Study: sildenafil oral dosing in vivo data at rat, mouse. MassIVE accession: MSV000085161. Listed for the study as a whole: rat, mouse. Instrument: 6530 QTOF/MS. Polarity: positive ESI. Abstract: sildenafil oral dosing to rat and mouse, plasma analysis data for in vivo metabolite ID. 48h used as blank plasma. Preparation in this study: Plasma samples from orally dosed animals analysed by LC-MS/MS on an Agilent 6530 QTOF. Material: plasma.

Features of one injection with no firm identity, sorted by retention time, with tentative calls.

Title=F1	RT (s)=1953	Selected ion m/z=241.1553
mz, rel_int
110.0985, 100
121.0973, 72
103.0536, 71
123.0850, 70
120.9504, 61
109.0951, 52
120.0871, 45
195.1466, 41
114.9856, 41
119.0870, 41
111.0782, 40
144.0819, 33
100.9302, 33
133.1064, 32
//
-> Tentative composition C12H21N2O3+. A better scan would help confirm this. Some main peaks are unassigned, so the spectrum may be mixed.

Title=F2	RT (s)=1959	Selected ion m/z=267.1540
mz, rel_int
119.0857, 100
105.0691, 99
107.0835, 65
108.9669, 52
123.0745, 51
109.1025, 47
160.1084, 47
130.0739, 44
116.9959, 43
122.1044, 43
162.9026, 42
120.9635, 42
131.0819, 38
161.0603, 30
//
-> Small ions: 131.0819 C5H11N2O2+, 119.0857 C9H11+. No confident formula. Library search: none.

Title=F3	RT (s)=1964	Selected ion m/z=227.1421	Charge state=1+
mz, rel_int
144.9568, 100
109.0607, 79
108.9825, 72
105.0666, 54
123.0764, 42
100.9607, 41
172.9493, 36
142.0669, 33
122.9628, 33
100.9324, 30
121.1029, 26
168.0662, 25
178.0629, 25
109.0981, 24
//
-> No confident formula. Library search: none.

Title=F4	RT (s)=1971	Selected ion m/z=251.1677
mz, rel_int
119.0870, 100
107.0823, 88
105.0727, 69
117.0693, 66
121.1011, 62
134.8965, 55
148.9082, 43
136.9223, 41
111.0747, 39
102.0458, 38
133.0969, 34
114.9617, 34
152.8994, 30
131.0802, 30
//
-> No confident formula. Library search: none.

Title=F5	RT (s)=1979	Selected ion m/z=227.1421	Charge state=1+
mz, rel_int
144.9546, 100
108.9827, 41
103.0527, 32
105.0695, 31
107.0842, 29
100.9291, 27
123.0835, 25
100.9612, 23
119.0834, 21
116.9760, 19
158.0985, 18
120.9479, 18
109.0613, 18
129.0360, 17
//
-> Small ions: 105.0695 C8H9+. No confident formula. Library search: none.

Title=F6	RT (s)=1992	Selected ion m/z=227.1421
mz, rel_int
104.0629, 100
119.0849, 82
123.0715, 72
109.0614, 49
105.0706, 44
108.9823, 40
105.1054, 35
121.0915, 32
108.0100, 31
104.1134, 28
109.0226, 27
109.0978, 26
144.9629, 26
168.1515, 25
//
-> Small ions: 119.0849 C9H11+, 105.0706 C8H9+. No confident formula. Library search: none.

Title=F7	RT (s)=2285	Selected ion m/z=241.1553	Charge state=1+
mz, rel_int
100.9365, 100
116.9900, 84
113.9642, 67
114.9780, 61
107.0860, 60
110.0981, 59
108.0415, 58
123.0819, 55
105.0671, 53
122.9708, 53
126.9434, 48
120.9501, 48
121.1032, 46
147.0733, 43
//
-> Tentative composition C12H21N2O3+. A better scan would help confirm this. Some main peaks are unassigned, so the spectrum may be mixed.

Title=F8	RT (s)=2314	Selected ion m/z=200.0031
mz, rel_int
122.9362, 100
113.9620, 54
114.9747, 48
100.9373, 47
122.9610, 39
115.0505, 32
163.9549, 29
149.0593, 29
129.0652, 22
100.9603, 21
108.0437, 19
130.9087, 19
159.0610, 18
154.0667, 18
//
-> No confident formula. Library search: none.

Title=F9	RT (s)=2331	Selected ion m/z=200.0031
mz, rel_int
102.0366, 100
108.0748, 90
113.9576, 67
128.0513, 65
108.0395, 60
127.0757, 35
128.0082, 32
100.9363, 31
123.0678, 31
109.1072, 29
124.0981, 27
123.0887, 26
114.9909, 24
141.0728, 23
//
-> No confident formula. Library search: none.

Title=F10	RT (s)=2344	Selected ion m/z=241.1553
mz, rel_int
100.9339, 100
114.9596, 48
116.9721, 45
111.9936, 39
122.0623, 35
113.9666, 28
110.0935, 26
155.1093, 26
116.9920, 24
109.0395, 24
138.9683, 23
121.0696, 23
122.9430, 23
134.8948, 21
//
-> Tentative composition C12H21N2O3+. A better scan would help confirm this. Some main peaks are unassigned, so the spectrum may be mixed.

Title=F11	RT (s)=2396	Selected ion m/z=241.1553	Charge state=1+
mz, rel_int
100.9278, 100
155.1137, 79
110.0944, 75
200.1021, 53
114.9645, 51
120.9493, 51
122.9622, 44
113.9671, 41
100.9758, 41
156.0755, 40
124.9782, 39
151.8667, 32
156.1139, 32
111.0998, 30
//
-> Tentative composition C12H21N2O3+. A better scan would help confirm this. Some main peaks are unassigned, so the spectrum may be mixed.
